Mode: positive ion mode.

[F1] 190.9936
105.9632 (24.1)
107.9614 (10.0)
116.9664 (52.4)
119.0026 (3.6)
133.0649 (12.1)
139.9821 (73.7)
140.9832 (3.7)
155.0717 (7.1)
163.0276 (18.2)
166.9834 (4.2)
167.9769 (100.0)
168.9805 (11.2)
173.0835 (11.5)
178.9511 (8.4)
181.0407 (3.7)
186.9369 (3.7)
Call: Reads as inorganic or metal-containing ion. Estimated probability 0.80. Retention time: 46 s.

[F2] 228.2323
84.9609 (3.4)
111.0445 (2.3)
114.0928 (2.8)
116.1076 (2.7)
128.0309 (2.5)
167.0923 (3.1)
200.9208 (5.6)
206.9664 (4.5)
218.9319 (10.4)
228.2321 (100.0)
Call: Reads as inorganic or metal-containing ion. Estimated probability 0.80. Retention time: 48 s.

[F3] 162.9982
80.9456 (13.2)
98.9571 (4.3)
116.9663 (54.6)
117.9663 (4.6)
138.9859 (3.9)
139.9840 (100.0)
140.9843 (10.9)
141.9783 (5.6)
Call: Reads as inorganic or metal-containing ion. Estimated probability 0.80. Retention time: 49 s.

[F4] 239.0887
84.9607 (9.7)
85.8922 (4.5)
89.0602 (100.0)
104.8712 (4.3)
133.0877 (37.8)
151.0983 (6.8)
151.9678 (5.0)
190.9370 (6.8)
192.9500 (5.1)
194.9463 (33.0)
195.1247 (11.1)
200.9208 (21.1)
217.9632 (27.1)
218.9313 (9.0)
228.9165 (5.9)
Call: [M+Na]+ of C10H16O5; best candidate, uncertain: Lactone G (AA-DEG), O=C1CCCCC(=O)OCCOCCO1. Another ion of the same compound would help confirm this. Estimated probability 0.58. Retention time: 50 s.
Fragment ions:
151.0983: C6H15O4+ loss of C4HNaO
133.0877: C6H13O3+
89.0602: C4H9O2+

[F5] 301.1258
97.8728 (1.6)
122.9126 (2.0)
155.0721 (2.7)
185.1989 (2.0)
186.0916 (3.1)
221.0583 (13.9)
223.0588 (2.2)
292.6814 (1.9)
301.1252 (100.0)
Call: Best ion formula, uncertain: C13H18N4NaO3+. Another ion of the same compound would help confirm this. Retention time: 51 s.

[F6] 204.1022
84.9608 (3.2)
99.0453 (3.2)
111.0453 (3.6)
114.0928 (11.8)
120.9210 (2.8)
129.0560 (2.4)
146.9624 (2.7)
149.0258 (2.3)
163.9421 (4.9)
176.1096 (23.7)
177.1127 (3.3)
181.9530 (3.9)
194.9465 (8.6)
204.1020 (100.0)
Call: The ion is C12H14NO2+. Retention time: 53 s.

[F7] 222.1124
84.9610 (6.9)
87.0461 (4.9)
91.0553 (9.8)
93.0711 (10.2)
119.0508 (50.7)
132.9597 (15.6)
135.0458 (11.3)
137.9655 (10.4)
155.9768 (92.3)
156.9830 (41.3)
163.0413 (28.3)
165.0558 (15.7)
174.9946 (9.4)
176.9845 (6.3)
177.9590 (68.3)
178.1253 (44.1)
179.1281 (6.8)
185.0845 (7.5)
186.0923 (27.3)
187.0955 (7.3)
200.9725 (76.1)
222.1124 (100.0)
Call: The ion is C12H16NO3+. A better scan would help confirm this. Some main peaks are unassigned, so the spectrum may be mixed. Retention time: 54 s.

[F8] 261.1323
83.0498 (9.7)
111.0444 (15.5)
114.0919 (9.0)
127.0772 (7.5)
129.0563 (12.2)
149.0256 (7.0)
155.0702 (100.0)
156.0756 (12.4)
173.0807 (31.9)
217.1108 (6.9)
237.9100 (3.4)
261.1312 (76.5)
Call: Probably not a sample metabolite as such: magnesium adduct ion, MgC12H19N3O2+. Estimated probability 0.65. Retention time: 55 s.

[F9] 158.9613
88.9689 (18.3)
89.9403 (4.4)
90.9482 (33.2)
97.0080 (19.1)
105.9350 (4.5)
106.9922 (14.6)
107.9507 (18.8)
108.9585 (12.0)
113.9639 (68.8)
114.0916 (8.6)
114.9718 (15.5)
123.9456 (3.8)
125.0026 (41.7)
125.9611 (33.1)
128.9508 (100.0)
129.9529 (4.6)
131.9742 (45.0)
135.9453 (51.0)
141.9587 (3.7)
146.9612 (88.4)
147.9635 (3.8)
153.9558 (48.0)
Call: Reads as inorganic or metal-containing ion. Estimated probability 0.80. Retention time: 59 s.

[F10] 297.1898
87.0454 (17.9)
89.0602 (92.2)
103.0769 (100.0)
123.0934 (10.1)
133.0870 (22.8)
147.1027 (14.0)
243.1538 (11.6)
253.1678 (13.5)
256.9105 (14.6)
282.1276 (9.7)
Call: [M+H]+ of C13H28O7; best candidate, uncertain: hexaethylene glycol monomethyl ether, COCCOCCOCCOCCOCCOCCO. Class: Organooxygen compounds. A better scan would help confirm this. Estimated probability 0.66. Retention time: 59 s.
Fragment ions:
253.1678: C11H25O6+ loss of C2H4O
147.1027: C7H15O3+
133.0870: C6H13O3+
103.0769: C5H11O2+
89.0602: C4H9O2+
87.0454: C4H7O2+
Candidates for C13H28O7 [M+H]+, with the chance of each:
hexaethylene glycol monomethyl ether, COCCOCCOCCOCCOCCOCCO (0.66)
other (0.34)

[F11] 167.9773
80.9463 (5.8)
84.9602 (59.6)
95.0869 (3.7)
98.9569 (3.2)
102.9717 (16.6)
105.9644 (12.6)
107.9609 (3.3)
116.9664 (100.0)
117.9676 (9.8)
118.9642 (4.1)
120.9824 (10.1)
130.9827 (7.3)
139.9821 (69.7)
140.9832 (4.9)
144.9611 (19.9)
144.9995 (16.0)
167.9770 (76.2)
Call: Reads as inorganic or metal-containing ion. Estimated probability 0.80. Retention time: 66 s.

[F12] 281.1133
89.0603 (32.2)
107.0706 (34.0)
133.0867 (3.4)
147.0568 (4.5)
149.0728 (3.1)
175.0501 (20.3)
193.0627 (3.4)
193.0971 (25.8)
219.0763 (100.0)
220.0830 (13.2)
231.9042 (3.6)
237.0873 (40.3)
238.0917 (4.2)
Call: Best ion formula, uncertain: C13H17N2O5+. A better scan would help confirm this. Estimated probability 0.73. Retention time: 69 s.
Fragment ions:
237.0873: C11H13N2O4+ loss of C2H4O
219.0763: C11H11N2O3+ loss of C2H6O2
193.0971: C10H13N2O2+ loss of C3H4O3
175.0501: C9H7N2O2+
147.0568: C8H7N2O+
107.0706: C4H11O3+
89.0603: C4H9O2+
Candidates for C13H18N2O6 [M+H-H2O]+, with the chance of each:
Cc1ccc(NC(=O)OCCO)cc1NC(=O)OCCO (0.16)
other (0.84)

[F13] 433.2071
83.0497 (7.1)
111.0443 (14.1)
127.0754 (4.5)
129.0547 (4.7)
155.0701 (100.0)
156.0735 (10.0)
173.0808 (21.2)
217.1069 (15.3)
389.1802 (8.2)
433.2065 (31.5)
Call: [M+H]+ of C20H32O10; best candidate, uncertain: 1,4,7,14,17,20-hexaoxacyclohexacosane-8,13,21,26-tetrone, O=C1CCCCC(=O)OCCOCCOC(=O)CCCCC(=O)OCCOCCO1. Class: Carboxylic acids and derivatives. Estimated probability 0.67. Retention time: 74 s.
Fragment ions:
433.2065: C20H33O10+ (precursor)
389.1802: C18H29O9+ loss of C2H4O
217.1069: C10H17O5+
173.0808: C8H13O4+
155.0701: C8H11O3+
129.0547: C6H9O3+
127.0754: C7H11O2+
111.0443: C6H7O2+
83.0497: C5H7O+
Candidates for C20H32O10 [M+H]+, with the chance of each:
1,4,7,14,17,20-hexaoxacyclohexacosane-8,13,21,26-tetrone, O=C1CCCCC(=O)OCCOCCOC(=O)CCCCC(=O)OCCOCCO1 (0.67)
other (0.33)

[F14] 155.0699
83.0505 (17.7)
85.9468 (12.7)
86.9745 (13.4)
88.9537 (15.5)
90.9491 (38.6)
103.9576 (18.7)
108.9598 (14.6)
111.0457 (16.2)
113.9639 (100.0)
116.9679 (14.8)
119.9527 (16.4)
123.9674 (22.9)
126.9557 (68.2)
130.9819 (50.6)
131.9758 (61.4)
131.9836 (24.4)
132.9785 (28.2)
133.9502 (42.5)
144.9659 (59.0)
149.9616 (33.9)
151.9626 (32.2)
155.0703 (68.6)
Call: Best ion formula, uncertain: C8H11O3+. A better scan would help confirm this. Some main peaks are unassigned, so the spectrum may be mixed. Retention time: 75 s.

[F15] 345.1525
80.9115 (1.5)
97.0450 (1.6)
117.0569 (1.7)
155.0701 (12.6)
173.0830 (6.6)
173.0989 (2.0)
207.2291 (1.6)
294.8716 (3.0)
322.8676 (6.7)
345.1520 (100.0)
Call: Best ion formula, uncertain: C14H26NaO8+. Another ion of the same compound would help confirm this. Estimated probability 0.87. Retention time: 75 s.
Fragment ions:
345.1520: C14H26NaO8+ (precursor)
173.0989: C12H13O+
173.0830: C8H13O4+
117.0569: C5H9O3+

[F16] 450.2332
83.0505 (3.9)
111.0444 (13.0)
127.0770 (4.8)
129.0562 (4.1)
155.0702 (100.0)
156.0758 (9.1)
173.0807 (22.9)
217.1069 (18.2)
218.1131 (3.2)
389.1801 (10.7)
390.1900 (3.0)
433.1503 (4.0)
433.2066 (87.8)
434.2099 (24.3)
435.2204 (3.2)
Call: [M+NH4]+ of C20H32O10, probably 1,4,7,14,17,20-hexaoxacyclohexacosane-8,13,21,26-tetrone, O=C1CCCCC(=O)OCCOCCOC(=O)CCCCC(=O)OCCOCCO1. Class: Carboxylic acids and derivatives. Estimated probability 0.74. Retention time: 77 s.
Fragment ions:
433.2066: C20H33O10+ loss of NH3
389.1801: C18H29O9+ loss of C2H7NO
217.1069: C10H17O5+
173.0807: C8H13O4+
155.0702: C8H11O3+
129.0562: C6H9O3+
127.0770: C7H11O2+
111.0444: C6H7O2+
Candidates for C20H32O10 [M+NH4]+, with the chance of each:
1,4,7,14,17,20-hexaoxacyclohexacosane-8,13,21,26-tetrone, O=C1CCCCC(=O)OCCOCCOC(=O)CCCCC(=O)OCCOCCO1 (0.74)
other (0.26)

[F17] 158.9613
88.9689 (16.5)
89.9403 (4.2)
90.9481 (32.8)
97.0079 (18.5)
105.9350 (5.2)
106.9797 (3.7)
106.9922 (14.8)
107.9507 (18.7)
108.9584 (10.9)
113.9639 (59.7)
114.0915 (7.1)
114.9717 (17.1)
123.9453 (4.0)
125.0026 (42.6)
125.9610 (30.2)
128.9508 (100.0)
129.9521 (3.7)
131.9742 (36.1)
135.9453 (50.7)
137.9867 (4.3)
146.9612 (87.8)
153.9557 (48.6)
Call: Reads as inorganic or metal-containing ion. Estimated probability 0.80. Retention time: 81 s.

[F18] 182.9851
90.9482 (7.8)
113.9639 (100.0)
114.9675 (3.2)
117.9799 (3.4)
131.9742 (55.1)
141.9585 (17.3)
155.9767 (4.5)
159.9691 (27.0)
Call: Reads as inorganic or metal-containing ion. Estimated probability 0.80. Retention time: 85 s.

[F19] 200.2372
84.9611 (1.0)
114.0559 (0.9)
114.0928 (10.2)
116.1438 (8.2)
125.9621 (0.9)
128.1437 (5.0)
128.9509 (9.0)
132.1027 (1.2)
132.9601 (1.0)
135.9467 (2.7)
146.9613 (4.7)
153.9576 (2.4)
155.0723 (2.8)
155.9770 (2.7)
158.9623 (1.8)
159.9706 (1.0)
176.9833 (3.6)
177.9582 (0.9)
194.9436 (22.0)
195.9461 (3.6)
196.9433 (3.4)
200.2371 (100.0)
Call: Best ion formula, uncertain: C13H30N+. A better scan would help confirm this. Retention time: 85 s.

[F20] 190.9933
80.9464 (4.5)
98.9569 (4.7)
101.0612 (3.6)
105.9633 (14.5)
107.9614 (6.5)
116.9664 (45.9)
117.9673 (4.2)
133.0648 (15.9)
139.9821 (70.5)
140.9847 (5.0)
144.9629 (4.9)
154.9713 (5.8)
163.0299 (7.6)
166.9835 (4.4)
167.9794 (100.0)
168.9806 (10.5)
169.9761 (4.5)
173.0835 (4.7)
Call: Reads as inorganic or metal-containing ion. Estimated probability 0.80. Retention time: 91 s.

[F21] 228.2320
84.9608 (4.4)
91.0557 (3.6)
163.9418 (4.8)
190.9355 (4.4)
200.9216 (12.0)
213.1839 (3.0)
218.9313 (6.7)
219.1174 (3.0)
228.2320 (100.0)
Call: Reads as inorganic or metal-containing ion. Estimated probability 0.80. Retention time: 92 s.

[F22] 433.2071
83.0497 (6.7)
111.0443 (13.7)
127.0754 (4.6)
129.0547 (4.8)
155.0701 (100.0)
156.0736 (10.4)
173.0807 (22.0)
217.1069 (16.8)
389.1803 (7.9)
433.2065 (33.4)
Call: [M+H]+ of C20H32O10; best candidate, uncertain: 1,4,7,14,17,20-hexaoxacyclohexacosane-8,13,21,26-tetrone, O=C1CCCCC(=O)OCCOCCOC(=O)CCCCC(=O)OCCOCCO1. Class: Carboxylic acids and derivatives. Estimated probability 0.67. Retention time: 95 s.
Fragment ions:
433.2065: C20H33O10+ (precursor)
389.1803: C18H29O9+ loss of C2H4O
217.1069: C10H17O5+
173.0807: C8H13O4+
155.0701: C8H11O3+
129.0547: C6H9O3+
127.0754: C7H11O2+
111.0443: C6H7O2+
83.0497: C5H7O+
Candidates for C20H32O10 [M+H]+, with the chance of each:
1,4,7,14,17,20-hexaoxacyclohexacosane-8,13,21,26-tetrone, O=C1CCCCC(=O)OCCOCCOC(=O)CCCCC(=O)OCCOCCO1 (0.67)
other (0.33)

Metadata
MS platform: Q Exactive
Study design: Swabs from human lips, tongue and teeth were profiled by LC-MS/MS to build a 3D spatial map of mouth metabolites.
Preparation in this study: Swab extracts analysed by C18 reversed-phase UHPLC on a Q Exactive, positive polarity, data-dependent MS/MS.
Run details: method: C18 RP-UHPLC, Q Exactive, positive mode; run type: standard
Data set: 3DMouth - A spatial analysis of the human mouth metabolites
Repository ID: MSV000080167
